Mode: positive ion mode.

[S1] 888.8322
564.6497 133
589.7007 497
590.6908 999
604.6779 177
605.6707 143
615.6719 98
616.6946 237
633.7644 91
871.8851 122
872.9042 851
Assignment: Ion formula probably C57H110NO5+. This scan alone may not settle the call. Observed at 72.4 min.

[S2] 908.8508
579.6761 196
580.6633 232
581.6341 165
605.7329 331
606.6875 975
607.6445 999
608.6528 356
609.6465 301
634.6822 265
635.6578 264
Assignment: Composition C57H112NO6+; not identified further. What was isolated is the M+2 isotope of that ion. Observed at 72.5 min.

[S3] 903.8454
95.0852 809 C7H11+
97.1009 422 C7H13+
109.1010 525 C8H13+
111.1167 233 C8H15+
121.1011 381 C9H13+
135.1168 372 C10H15+
265.2526 362 C18H33O+
577.5179 244 C37H69O4+
603.5341 388 C39H71O4+
605.5505 999 C39H73O4+
Assignment: Ion formula probably C57H111N2O5+. This ion alone may not settle the call. Confidence 0.51. Observed at 72.5 min.

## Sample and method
Organism or sample type: Homo sapiens
Mass spectrometer: LTQ Orbitrap Velos
Preparation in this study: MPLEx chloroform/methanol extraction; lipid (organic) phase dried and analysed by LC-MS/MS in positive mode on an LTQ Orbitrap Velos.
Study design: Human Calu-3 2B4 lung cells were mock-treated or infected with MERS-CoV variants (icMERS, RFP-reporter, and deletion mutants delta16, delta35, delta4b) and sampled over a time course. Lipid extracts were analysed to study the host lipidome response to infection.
Material: Calu-3 2B4 cells
Treatment: icMERS-CoV infection
Method: lipidomics, positive mode
Time: 0 hours
Title: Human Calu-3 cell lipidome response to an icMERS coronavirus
